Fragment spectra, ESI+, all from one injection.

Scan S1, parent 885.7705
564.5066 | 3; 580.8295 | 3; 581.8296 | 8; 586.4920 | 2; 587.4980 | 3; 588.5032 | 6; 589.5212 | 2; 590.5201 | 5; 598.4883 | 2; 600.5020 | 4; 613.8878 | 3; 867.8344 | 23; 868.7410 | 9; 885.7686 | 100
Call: Ion formula C56H102NO6+; adduct and structure open. The selected precursor is its M+1 isotope peak. It comes off at 609 s.

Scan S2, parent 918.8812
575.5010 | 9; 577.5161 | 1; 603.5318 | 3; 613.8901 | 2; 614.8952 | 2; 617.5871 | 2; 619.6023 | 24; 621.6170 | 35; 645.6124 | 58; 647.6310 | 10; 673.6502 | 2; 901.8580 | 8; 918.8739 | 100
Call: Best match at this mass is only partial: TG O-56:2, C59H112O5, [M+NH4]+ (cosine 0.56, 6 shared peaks). Formula: undetermined. Mass differences fit NH3 to 901.8580. It comes off at 687 s.

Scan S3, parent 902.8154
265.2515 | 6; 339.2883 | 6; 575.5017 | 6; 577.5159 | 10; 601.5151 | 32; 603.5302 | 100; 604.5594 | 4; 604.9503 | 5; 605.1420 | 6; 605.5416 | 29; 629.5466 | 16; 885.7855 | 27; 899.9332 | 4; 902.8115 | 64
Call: Ion formula C57H108NO6+; adduct and structure open. It comes off at 634 s.
Peak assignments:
265.2515: C18H33O+
339.2883: C21H39O3+
575.5017: C37H67O4+
577.5159: C37H69O4+
601.5151: C39H69O4+
605.5416: C38H71NO4+•
629.5466: C41H73O4+
885.7855: C57H105O6+
902.8115: C57H108NO6+ precursor

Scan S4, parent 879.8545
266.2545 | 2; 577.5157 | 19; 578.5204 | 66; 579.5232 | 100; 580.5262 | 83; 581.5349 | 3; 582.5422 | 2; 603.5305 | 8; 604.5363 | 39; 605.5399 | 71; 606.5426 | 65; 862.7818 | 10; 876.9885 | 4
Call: Tentative composition C56H112NO5+. The selected precursor is its M+1 isotope peak. It comes off at 634 s.

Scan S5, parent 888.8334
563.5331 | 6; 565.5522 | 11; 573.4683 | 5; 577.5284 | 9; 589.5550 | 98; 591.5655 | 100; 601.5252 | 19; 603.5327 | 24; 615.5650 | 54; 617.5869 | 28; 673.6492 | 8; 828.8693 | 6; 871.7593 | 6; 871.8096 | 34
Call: Tentative composition C57H110NO5+. Another ion of the same compound would help confirm this. It comes off at 660 s.
Peak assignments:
565.5522: C37H73O3+
589.5550: C39H73O3+
603.5327: C39H71O4+
617.5869: C41H77O3+
673.6492: C45H85O3+
871.8096: C57H107O5+

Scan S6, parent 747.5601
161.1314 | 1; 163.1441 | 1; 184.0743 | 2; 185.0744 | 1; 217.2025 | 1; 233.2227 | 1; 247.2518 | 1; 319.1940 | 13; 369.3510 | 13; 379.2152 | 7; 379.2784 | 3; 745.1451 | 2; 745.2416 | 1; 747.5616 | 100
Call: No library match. Candidate ion formulas, none certain: C40H80N2O8P+ 0.17. It comes off at 643 s.

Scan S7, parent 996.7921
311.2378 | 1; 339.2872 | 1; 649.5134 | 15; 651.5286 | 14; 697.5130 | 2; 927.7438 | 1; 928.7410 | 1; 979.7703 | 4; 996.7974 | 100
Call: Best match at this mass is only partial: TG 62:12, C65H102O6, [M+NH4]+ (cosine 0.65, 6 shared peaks). Formula: undetermined. Mass differences fit NH3 to 979.7703. It comes off at 608 s.

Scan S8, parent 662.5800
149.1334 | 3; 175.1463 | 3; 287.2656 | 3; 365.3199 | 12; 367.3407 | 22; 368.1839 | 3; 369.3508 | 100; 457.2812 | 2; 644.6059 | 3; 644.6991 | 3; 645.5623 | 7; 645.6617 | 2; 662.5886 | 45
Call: Probably CE 18:4, C45H72O2, as [M+NH4]+. A better scan would help confirm this. It comes off at 618 s.
Peak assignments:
365.3199: C27H41+
369.3508: C27H45+
645.5623: C45H73O2+
662.5886: C45H76NO2+ precursor

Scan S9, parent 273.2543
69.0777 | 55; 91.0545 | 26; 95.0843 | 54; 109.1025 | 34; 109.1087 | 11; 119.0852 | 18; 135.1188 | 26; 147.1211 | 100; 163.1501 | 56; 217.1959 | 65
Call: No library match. Formula: undetermined. It comes off at 631 s.

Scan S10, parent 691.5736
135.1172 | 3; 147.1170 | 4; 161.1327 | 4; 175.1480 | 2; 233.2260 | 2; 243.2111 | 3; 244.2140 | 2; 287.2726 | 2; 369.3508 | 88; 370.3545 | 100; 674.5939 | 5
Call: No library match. Candidate ion formulas, none certain: C45H75N2O3+ 0.11. It comes off at 632 s.

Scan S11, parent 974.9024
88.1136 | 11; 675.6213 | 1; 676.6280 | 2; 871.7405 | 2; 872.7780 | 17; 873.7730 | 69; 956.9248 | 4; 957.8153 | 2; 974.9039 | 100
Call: Tentative composition C62H118NO6+. The selected precursor is its M+2 isotope peak. It comes off at 651 s.

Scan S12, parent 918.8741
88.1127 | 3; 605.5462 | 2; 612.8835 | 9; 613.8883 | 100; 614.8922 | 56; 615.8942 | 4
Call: Tentative composition C59H114NO5+. The selected precursor is its M+2 isotope peak. It comes off at 622 s.

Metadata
Source: Homo sapiens
Sample: clinical group: normoglycemic; neuropathy: present; material: plasma; method: reversed-phase LC-MS positive mode QTOF
Study: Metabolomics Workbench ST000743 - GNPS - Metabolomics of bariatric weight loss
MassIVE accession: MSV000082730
